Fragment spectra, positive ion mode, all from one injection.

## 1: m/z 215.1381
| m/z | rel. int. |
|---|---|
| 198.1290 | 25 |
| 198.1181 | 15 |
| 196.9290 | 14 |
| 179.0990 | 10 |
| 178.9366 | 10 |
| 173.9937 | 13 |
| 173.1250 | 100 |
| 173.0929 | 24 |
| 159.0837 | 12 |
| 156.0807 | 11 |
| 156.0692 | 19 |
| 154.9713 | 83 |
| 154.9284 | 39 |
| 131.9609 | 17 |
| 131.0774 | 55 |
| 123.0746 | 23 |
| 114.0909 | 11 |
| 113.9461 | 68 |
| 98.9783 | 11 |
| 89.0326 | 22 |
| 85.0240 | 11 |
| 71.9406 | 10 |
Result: Best ion formula, uncertain: C10H19N2O3+. This ion alone may not settle the call. tR 8 s.

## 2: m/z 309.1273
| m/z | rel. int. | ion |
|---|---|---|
| 309.1266 | 100 | C15H21N2O3S+ (precursor) |
| 292.0998 | 2 | C15H18NO3S+ (loss of NH3) |
| 263.1210 | 18 | C14H19N2OS+ (loss of CH2O2) |
| 177.1018 | 8 | C10H13N2O+ |
| 174.0575 | 52 | C7H12NO2S+ from *CC1NC(C(=O)O)C(C)(C)S1 |
| 164.0514 | 2 |  |
| 146.0620 | 5 |  |
| 136.0749 | 7 | C8H10NO+ from *NC(=O)Cc1ccccc1 |
| 128.0525 | 41 | C6H10NS+ |
| 100.0394 | 4 | C4H6NO2+ |
| 91.0544 | 5 | C7H7+ benzyl/tropylium |
| 59.0618 | 2 |  |
Result: [M+H]+ of C15H20N2O3S, probably benzylpenilloic acid, CC1(C)SC(CNC(=O)Cc2ccccc2)NC1C(=O)O. Class: Carboxylic acids and derivatives. (p = 0.77). tR 21 s.
Ranked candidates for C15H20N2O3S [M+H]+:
  benzylpenilloic acid, CC1(C)SC(CNC(=O)Cc2ccccc2)NC1C(=O)O, p=77%
  none of these, p=23%

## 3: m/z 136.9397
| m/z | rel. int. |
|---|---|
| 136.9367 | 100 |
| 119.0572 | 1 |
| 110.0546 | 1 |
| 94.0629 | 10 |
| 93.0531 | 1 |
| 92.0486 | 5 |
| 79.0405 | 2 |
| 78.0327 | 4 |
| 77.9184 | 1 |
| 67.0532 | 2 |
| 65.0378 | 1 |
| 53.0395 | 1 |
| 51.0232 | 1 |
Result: No annotation. tR 23 s.

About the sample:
Organism or sample type: Homo sapiens
This injection: genotype: GCKR P446L overexpression; method: positive mode QTOF lipidomics; strain: HuH-7 Lok; material: cultured hepatoma cells; medium: delipidated serum DMEM; treatment: oleic acid 200 uM; time: 24 h
Title: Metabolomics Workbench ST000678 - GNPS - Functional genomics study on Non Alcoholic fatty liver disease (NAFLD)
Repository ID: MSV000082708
